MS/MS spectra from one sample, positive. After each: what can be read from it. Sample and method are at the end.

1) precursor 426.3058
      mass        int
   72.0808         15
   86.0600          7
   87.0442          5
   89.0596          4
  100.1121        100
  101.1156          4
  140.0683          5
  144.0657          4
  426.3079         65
Ranked ion formulas (unconfirmed): C20H44NO8+ (87% of fragment height). If C20H44NO8+: main product ions: 89.0596 C4H9O2+, 87.0442 C4H7O2+. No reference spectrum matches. Retention 2.6 min.

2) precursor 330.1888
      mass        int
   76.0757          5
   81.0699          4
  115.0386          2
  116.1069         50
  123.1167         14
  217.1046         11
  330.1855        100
Small ions: 123.1167 C9H15+, 116.1069 C6H14NO+, 81.0699 C6H9+, 76.0757 C3H10NO+. Ranked ion formulas (unconfirmed): C20H28NOS+ (64% of fragment height); C14H29NNaO6+ (90% of fragment height). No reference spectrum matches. Retention 2.8 min.

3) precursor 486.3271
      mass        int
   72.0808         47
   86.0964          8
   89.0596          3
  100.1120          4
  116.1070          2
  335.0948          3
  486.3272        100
Best ion formula, uncertain: C22H48NO10+. This ion alone may not settle the call. Retention 2.8 min.
Fragment ions: 72.0808: C4H10N+; 86.0964: C5H12N+; 89.0596: C4H9O2+; 100.1120: C6H14N+; 116.1070: C6H14NO+; 486.3272: C22H48NO10+ (precursor)

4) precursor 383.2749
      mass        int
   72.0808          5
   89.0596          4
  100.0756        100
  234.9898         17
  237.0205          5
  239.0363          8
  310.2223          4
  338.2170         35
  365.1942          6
Best ion formula, uncertain: C17H39N2O7+. This ion alone may not settle the call. Retention 2.8 min.
Fragment ions: 72.0808: C4H10N+; 89.0596: C4H9O2+; 100.0756: C5H10NO+; 310.2223: C14H32NO6+ (loss of C3H7NO); 338.2170: C15H32NO7+ (loss of C2H7N)

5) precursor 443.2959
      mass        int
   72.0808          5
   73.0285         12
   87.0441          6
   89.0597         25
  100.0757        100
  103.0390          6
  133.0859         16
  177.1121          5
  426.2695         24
Best ion formula, uncertain: C19H43N2O9+. This ion alone may not settle the call. Retention 3.2 min.
Fragment ions: 72.0808: C4H10N+; 73.0285: C3H5O2+; 87.0441: C4H7O2+; 89.0597: C4H9O2+; 100.0757: C5H10NO+; 103.0390: C4H7O3+; 133.0859: C6H13O3+; 177.1121: C8H17O4+; 426.2695: C19H40NO9+ (loss of NH3)

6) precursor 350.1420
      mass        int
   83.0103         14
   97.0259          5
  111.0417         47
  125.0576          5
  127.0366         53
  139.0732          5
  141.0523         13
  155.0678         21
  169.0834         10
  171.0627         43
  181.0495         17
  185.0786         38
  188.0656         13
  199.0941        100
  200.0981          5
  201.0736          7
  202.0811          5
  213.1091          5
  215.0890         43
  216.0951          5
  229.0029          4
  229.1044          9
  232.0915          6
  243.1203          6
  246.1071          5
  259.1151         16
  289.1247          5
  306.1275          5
Ranked ion formulas (unconfirmed): C12H25NNaO9+ (100% of fragment height). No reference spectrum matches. Retention 3.3 min.

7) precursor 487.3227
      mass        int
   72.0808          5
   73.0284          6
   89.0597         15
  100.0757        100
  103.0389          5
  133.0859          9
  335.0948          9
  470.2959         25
Best ion formula, uncertain: C21H47N2O10+. This ion alone may not settle the call. Retention 3.3 min.
Fragment ions: 72.0808: C4H10N+; 73.0284: C3H5O2+; 89.0597: C4H9O2+; 100.0757: C5H10NO+; 103.0389: C4H7O3+; 133.0859: C6H13O3+; 470.2959: C21H44NO10+ (loss of NH3)

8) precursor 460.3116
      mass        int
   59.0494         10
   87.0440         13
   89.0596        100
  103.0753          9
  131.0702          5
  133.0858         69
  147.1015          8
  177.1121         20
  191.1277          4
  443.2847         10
Tentatively PEG-10EO, CCOCCOCCOCCOCCOCCOCCOCCOCCOCCO (C20H42O10, [M+NH4]+). Class: Organooxygen compounds. Retention 3.3 min.
Fragment ions: 59.0494: C3H7O+; 87.0440: C4H7O2+; 89.0596: C4H9O2+; 103.0753: C5H11O2+; 131.0702: C6H11O3+; 133.0858: C6H13O3+; 147.1015: C7H15O3+; 177.1121: C8H17O4+; 191.1277: C9H19O4+; 443.2847: C20H43O10+ (loss of NH3)
Possible structures for C20H42O10 [M+NH4]+ (probability): PEG-10EO, CCOCCOCCOCCOCCOCCOCCOCCOCCOCCO, p=0.52; other, p=0.48

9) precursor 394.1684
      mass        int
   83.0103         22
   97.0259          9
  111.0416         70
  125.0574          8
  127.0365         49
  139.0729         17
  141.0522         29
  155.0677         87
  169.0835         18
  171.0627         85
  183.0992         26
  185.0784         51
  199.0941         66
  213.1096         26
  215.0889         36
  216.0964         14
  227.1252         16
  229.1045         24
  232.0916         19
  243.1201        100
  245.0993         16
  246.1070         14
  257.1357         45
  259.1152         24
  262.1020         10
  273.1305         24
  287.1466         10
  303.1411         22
C14H29NNaO10+; most likely C14H29NO10 as [M+Na]+. No structure assigned. This ion alone may not settle the call. Retention 3.4 min.
Fragment ions: 83.0103: C2H4NaO2+; 97.0259: C3H6NaO2+; 111.0416: C4H8NaO2+; 125.0574: C5H10NaO2+; 127.0365: C4H8NaO3+; 139.0729: C6H12NaO2+; 141.0522: C5H10NaO3+; 155.0677: C6H12NaO3+; 169.0835: C7H14NaO3+; 171.0627: C6H12NaO4+; 183.0992: C8H16NaO3+; 185.0784: C7H14NaO4+; 199.0941: C8H16NaO4+ (loss of C6H13NO6); 213.1096: C9H18NaO4+ (loss of C5H11NO6); 215.0889: C8H16NaO5+ (loss of C6H13NO5); 227.1252: C10H20NaO4+ (loss of C4H9NO6); 229.1045: C9H18NaO5+ (loss of C5H11NO5); 243.1201: C10H20NaO5+ (loss of C4H9NO5); 245.0993: C9H18NaO6+ (loss of C5H11NO4); 257.1357: C11H22NaO5+ (loss of C3H7NO5); 259.1152: C10H20NaO6+ (loss of C4H9NO4); 273.1305: C11H22NaO6+ (loss of C3H7NO4); 287.1466: C12H24NaO6+ (loss of C2H5NO4); 303.1411: C12H24NaO7+ (loss of C2H5NO3)

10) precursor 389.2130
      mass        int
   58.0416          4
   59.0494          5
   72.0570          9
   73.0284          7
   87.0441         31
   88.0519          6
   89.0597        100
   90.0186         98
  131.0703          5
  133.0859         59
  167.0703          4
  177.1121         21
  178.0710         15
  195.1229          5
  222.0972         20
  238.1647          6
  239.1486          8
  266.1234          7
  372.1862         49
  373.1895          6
C14H33N2O10+; most likely C14H29NO10 as [M+NH4]+. No structure assigned. Retention 3.4 min.
Fragment ions: 59.0494: C3H7O+; 73.0284: C3H5O2+; 87.0441: C4H7O2+; 89.0597: C4H9O2+; 90.0186: C2H4NO3+; 131.0703: C6H11O3+; 133.0859: C6H13O3+; 167.0703: C9H11O3+; 177.1121: C8H17O4+; 178.0710: C6H12NO5+; 195.1229: C8H19O5+ (loss of C6H14N2O5); 238.1647: C10H24NO5+ (loss of C4H9NO5); 239.1486: C10H23O6+ (loss of C4H10N2O4); 372.1862: C14H30NO10+ (loss of NH3)
Possible structures for C14H29NO10 [M+NH4]+ (probability): O=[N+]([O-])OCCOCCOCCOCCOCCOCCOCCO (in silico), p=0.14; other, p=0.86

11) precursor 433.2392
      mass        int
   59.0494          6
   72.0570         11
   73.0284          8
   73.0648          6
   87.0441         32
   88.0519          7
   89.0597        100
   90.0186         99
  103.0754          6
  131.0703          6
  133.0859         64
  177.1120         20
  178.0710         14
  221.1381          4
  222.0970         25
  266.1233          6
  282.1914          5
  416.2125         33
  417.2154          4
Mass differences fit NH3 to 416.2125. Small ions: 133.0859 C6H13O3+, 131.0703 C6H11O3+, 103.0754 C5H11O2+, 89.0597 C4H9O2+, 87.0441 C4H7O2+, 73.0648 C4H9O+, 73.0284 C3H5O2+, 59.0494 C3H7O+. Ranked ion formulas (unconfirmed): C16H37N2O11+ (94% of fragment height). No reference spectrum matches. Retention 3.6 min.

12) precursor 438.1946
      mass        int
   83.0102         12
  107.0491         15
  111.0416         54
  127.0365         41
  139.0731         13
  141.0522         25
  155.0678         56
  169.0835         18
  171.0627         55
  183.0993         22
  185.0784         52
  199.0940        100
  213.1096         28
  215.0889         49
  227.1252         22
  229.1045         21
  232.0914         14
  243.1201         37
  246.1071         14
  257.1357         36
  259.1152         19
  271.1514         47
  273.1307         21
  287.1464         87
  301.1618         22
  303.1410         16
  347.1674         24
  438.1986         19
Small ions: 107.0491 C7H7O+. Ranked ion formulas (unconfirmed): C16H33NNaO11+ (100% of fragment height). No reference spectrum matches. Retention 3.6 min.

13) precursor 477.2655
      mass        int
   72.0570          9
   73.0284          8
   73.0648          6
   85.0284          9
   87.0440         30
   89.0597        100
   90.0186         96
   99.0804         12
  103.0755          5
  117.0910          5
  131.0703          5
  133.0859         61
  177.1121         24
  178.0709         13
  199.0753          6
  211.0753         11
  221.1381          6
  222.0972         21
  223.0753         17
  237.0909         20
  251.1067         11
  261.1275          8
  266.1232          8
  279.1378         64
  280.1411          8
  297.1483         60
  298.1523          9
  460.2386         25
Best ion formula, uncertain: C21H42NaO10+. This ion alone may not settle the call. Retention 3.7 min.

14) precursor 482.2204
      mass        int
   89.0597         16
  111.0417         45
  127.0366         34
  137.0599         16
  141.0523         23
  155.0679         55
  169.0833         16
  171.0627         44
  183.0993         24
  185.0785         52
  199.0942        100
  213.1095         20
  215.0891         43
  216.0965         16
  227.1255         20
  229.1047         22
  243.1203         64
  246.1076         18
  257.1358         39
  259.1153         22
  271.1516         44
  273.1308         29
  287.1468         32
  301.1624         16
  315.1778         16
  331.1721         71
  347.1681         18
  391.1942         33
Small ions: 137.0599 C8H9O2+, 89.0597 C4H9O2+. Formula: undetermined. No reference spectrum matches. Retention 3.7 min.

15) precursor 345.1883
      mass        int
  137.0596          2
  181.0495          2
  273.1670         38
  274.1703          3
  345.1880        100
C15H30NaO7+; most likely C15H30O7 as [M+Na]+. No structure assigned. Retention 3.7 min.
Fragment ions: 137.0596: C8H9O2+; 273.1670: C12H26NaO5+ (loss of C3H4O2); 345.1880: C15H30NaO7+ (precursor)
Possible structures for C15H30O7 [M+Na]+ (probability): CCCCOCCOCCOCCOCCOCCC(=O)O, p=0.48; CC(O)COC(C)COC(C)COC(C)COCCC(=O)O, p=0.08; other, p=0.44

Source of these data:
Source given for the study: built environment
Instrument: Q Exactive
Study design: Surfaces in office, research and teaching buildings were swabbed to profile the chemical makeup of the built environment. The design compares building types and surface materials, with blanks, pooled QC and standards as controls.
Material: whiteboard surface swab
Setting: research building
Method: C18 positive ESI Q Exactive Plus
Surface location: 2nd floor west lounge
Extract: 50% ethanol
Study: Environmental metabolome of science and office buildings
